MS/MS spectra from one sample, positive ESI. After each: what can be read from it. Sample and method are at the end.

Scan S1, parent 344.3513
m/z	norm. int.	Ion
74.0601	27	C3H8NO+
85.1013	2	C6H13+
344.3510	100	precursor
Annotation: Likely formula C21H45NO2 ([M+H]+, ion C21H46NO2+). Estimated probability 0.99. Retention time: 17.1 min.
Ranked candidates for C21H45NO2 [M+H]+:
1-amino-3-octadecoxypropan-2-ol, CCCCCCCCCCCCCCCCCCOCC(O)CN, p=0.11
2-amino-3-octadecoxypropan-1-ol, CCCCCCCCCCCCCCCCCCOCC(N)CO, p=0.04
something else, p=0.85

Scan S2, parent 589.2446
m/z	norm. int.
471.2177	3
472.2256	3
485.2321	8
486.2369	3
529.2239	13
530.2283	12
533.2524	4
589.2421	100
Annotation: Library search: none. Formula candidates: C34H37O9+, score 0.10. Precursor loses C2H4O2 to 529.2239. Retention time: 16.6 min.

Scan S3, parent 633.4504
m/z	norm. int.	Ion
79.0539	9	C6H7+
81.0700	12	C6H9+
91.0539	16	C7H7+
93.0699	15	C7H9+
95.0855	13	C7H11+
105.0693	17	C8H9+
107.0851	14	C8H11+
109.1008	11	C8H13+
117.0692	10	C9H9+
119.0851	17	C9H11+
121.1008	13	C9H13+
129.0538	7	C6H9O3+
131.0852	12	C10H11+
133.1003	18	C10H13+
135.1160	14	C10H15+
145.1000	11
147.1158	10	C11H15+
155.0696	6	C8H11O3+
157.1007	7	C12H13+
159.1159	13	C12H15+
161.1321	13	C12H17+
171.1158	9	C13H15+
173.1302	11
175.1478	7	C13H19+
183.1154	7
185.1325	8	C14H17+
187.1479	8	C14H19+
201.1618	10
215.1790	6	C16H23+
257.1878	9
267.2101	12	C20H27+
285.2205	11	C20H29O+
331.2258	41	C21H31O3+
332.2288	8
359.2565	20	C23H35O3+
633.4480	100	precursor
Annotation: Tentative composition C41H61O5+. Retention time: 17.4 min.

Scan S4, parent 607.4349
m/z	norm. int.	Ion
79.0546	7	C6H7+
81.0699	11	C6H9+
91.0545	7	C7H7+
93.0699	15	C7H9+
95.0855	14	C7H11+
105.0707	12	C8H9+
107.0858	10	C8H11+
109.1007	6	C8H13+
117.0693	9	C9H9+
119.0854	15	C9H11+
121.1014	14	C9H13+
131.0854	10	C10H11+
133.1018	11	C10H13+
135.1172	7	C10H15+
145.1011	11	C11H13+
147.1166	9	C11H15+
149.1322	7	C11H17+
159.1162	11	C12H15+
161.1321	16	C12H17+
171.1173	10	C13H15+
173.1307	9
175.1480	9	C13H19+
184.0741	10
185.1310	9
187.1475	6	C14H19+
201.1623	6
215.1790	10	C16H23+
239.1796	6	C18H23+
241.1957	7	C18H25+
257.1901	9	C18H25O+
259.2050	8	C18H27O+
331.2248	12	C21H31O3+
333.2409	37	C21H33O3+
334.2448	6
607.4319	100	precursor
Annotation: Tentative composition C39H59O5+. Retention time: 16.8 min.

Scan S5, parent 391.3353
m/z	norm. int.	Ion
81.0702	10	C6H9+
83.0854	5	C6H11+
95.0854	12	C7H11+
97.1010	6	C7H13+
105.0705	6	C8H9+
107.0851	8	C8H11+
109.1010	10	C8H13+
123.1162	6	C9H15+
135.1166	5	C10H15+
137.1318	5	C10H17+
142.0771	6
149.1325	5	C11H17+
155.0844	6	C12H11+
157.1004	100	C12H13+
158.1044	15
159.1161	33	C12H15+
171.1159	4	C13H15+
183.1161	7	C14H15+
197.1322	7	C15H17+
211.1481	7	C16H19+
225.1616	5
391.3343	93	precursor
Annotation: Tentative composition C29H43+. Another ion of the same compound would help confirm this. Estimated probability 0.70. Retention time: 17.8 min.

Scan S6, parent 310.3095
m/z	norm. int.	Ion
69.0703	5	C5H9+
71.0864	4	C5H11+
81.0697	6	C6H9+
83.0856	15	C6H11+
86.0603	5	C4H8NO+
93.0700	4	C7H9+
95.0864	8	C7H11+
97.1016	11	C7H13+
100.0758	6	C5H10NO+
109.1013	4	C8H13+
111.0800	4	C7H11O+
111.1166	8	C8H15+
114.0909	9	C6H12NO+
121.1018	5	C9H13+
123.1164	4	C9H15+
128.1069	5	C7H14NO+
135.1163	6	C10H15+
275.2723	12	C20H35+
293.2833	19	C20H37O+
310.3096	100	precursor
Annotation: Likely formula C20H39NO ([M+H]+, ion C20H40NO+). Estimated probability 0.82. Retention time: 17.4 min.

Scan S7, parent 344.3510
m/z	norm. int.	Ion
71.0865	2
74.0604	24	C3H8NO+
344.3524	100	precursor
Annotation: Likely formula C21H45NO2 ([M+H]+, ion C21H46NO2+). Estimated probability 0.99. Retention time: 16.8 min.
Ranked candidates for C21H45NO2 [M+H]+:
1-amino-3-octadecoxypropan-2-ol, CCCCCCCCCCCCCCCCCCOCC(O)CN, p=0.11
2-amino-3-octadecoxypropan-1-ol, CCCCCCCCCCCCCCCCCCOCC(N)CO, p=0.04
something else, p=0.85

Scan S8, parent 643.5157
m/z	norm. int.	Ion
69.0695	4
79.0540	7	C6H7+
81.0698	10	C6H9+
83.0854	9	C6H11+
91.0541	7	C7H7+
93.0696	7	C7H9+
94.0650	7	C6H8N+
95.0852	16	C7H11+
96.0824	4
97.0643	4	C6H9O+
97.1008	9	C7H13+
105.0697	5	C8H9+
107.0851	4	C8H11+
109.1012	7	C8H13+
111.1165	5	C8H15+
119.0848	9	C9H11+
121.1008	5	C9H13+
123.1166	4
126.0312	6	C2H9NO3P+
133.1002	5	C10H13+
256.2630	6	C16H34NO+
262.2521	72	C18H32N+
263.2554	10
264.2660	12
280.2627	31	C18H34NO+
281.2643	4
334.3099	5	C22H40NO+
500.4832	31	C34H62NO+
501.4866	11
502.4962	5	C34H64NO+
518.4908	100	C34H64NO2+
519.4952	35
520.5046	17
625.5062	22	C36H70N2O4P+
626.5068	9
643.5153	22	precursor
Annotation: Tentatively CCCCCCCCCC=CCCC=CC(O)C(COP(=O)(O)CCN)NC(=O)CCCCCCCCCCCCCCC or a related isomer (C36H71N2O5P, [M+H]+). Estimated probability 0.64. Retention time: 17.0 min.
Ranked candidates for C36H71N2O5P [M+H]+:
CCCCCCCCCC=CCCC=CC(O)C(COP(=O)(O)CCN)NC(=O)CCCCCCCCCCCCCCC, p=0.64
something else, p=0.36

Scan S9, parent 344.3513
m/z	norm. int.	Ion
71.0853	2	C5H11+
74.0601	27	C3H8NO+
344.3512	100	precursor
Annotation: Likely formula C21H45NO2 ([M+H]+, ion C21H46NO2+). Estimated probability 0.99. Retention time: 17.0 min.
Ranked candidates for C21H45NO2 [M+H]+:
1-amino-3-octadecoxypropan-2-ol, CCCCCCCCCCCCCCCCCCOCC(O)CN, p=0.11
2-amino-3-octadecoxypropan-1-ol, CCCCCCCCCCCCCCCCCCOCC(N)CO, p=0.04
something else, p=0.85

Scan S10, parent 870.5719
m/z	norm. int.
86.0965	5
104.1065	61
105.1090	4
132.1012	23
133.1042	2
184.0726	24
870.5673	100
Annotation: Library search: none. Formula: undetermined. Fragments with one fitting formula: 104.1065 C5H14NO+, 86.0965 C5H12N+. Often a marker: 104.1065 (choline); isomers are possible. Retention time: 17.8 min.

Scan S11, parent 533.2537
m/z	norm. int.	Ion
237.1386	1
251.1544	2
435.2560	1
447.2191	2
456.2296	2
459.2546	2
461.2350	2
471.1826	2
471.2553	4	C32H31N4+
472.2578	1
473.2360	2
476.2213	1
477.2650	2
485.1967	2
486.2056	3
487.2082	1
487.2495	5	C32H31N4O+
488.2535	2
489.2292	2
489.2645	2
490.2376	1
500.2211	12	C32H28N4O2+•
501.2269	6
505.2607	7	C32H33N4O2+
506.2618	2
507.2715	2
515.2446	65	C33H31N4O2+
516.2479	22
517.2522	4
518.2316	3
533.2548	100	precursor
Annotation: Tentative composition C33H33N4O3+. Estimated probability 0.60. Retention time: 16.9 min.

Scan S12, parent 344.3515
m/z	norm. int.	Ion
74.0602	25	C3H8NO+
75.0635	2
344.3524	100	precursor
Annotation: Likely formula C21H45NO2 ([M+H]+, ion C21H46NO2+). Estimated probability 0.98. Retention time: 17.3 min.
Ranked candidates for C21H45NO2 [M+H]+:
1-amino-3-octadecoxypropan-2-ol, CCCCCCCCCCCCCCCCCCOCC(O)CN, p=0.10
2-amino-3-octadecoxypropan-1-ol, CCCCCCCCCCCCCCCCCCOCC(N)CO, p=0.04
something else, p=0.86

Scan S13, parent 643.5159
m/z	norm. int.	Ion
79.0539	8	C6H7+
81.0698	11	C6H9+
83.0855	8	C6H11+
91.0540	6	C7H7+
93.0697	5	C7H9+
94.0652	5	C6H8N+
95.0854	14	C7H11+
96.0823	4
97.1008	7	C7H13+
104.1067	10	C5H14NO+
105.0698	5	C8H9+
107.0858	4
109.1012	6	C8H13+
111.1159	5	C8H15+
119.0848	7	C9H11+
121.1008	4
126.0313	5	C2H9NO3P+
133.1010	6	C10H13+
245.2256	4
256.2621	7	C16H34NO+
262.2520	74	C18H32N+
263.2547	14
264.2668	16
280.2626	36	C18H34NO+
281.2662	5
334.3086	5	C22H40NO+
500.4814	30	C34H62NO+
501.4847	10
502.4972	6	C34H64NO+
518.4907	100	C34H64NO2+
519.4937	32
520.5057	19	C34H66NO2+
625.5033	17	C36H70N2O4P+
626.5065	7
627.5182	5
643.5140	22	precursor
Annotation: Tentatively CCCCCCCCCC=CCCC=CC(O)C(COP(=O)(O)CCN)NC(=O)CCCCCCCCCCCCCCC or a related isomer (C36H71N2O5P, [M+H]+). Estimated probability 0.65. Retention time: 16.5 min.
Ranked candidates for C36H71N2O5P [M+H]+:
CCCCCCCCCC=CCCC=CC(O)C(COP(=O)(O)CCN)NC(=O)CCCCCCCCCCCCCCC, p=0.65
something else, p=0.35

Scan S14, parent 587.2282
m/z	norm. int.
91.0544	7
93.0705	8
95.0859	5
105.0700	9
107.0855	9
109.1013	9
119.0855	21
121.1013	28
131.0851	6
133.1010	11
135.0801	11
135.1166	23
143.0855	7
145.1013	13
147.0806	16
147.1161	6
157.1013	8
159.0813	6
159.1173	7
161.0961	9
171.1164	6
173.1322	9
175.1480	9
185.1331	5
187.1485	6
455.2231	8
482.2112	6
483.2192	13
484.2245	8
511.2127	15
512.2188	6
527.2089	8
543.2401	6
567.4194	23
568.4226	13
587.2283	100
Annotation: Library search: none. Formula: undetermined. Precursor loses CO2 to 543.2401, C2H4O2 to 527.2089. Fragments with one fitting formula: 173.1322 C13H17+, 171.1164 C13H15+, 159.1173 C12H15+, 157.1013 C12H13+, 147.1161 C11H15+, 145.1013 C11H13+, 143.0855 C11H11+, 135.1166 C10H15+, 133.1010 C10H13+, 131.0851 C10H11+, 121.1013 C9H13+, 119.0855 C9H11+, 109.1013 C8H13+, 107.0855 C8H11+, 105.0700 C8H9+, 95.0859 C7H11+, 93.0705 C7H9+, 91.0544 C7H7+. Often a marker: 91.0544 (benzyl or tropylium); isomers are possible. Retention time: 16.9 min.

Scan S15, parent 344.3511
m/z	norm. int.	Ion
74.0603	27	C3H8NO+
85.1001	3	C6H13+
344.3519	100	precursor
Annotation: Likely formula C21H45NO2 ([M+H]+, ion C21H46NO2+). Estimated probability 0.99. Retention time: 16.8 min.
Ranked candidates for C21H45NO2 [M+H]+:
1-amino-3-octadecoxypropan-2-ol, CCCCCCCCCCCCCCCCCCOCC(O)CN, p=0.11
2-amino-3-octadecoxypropan-1-ol, CCCCCCCCCCCCCCCCCCOCC(N)CO, p=0.04
something else, p=0.85

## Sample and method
Species: Orbicella faveolata
Mass spectrometer: impact II
Study design: Extracts of the stony coral Orbicella faveolata collected in the field at several reef sites and seasons, comparing corals healthy or affected by stony coral tissue loss disease (SCTLD). Some diseased corals were treated with amoxicillin, epoxy or both. The study explores metabolome differences linked to disease state and treatment.
Preparation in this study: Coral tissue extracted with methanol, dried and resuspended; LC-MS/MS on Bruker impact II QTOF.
Sample metadata: material: coral tissue extract; time: Winter; health: healthy (SCTLD absent); setting: Looe
Data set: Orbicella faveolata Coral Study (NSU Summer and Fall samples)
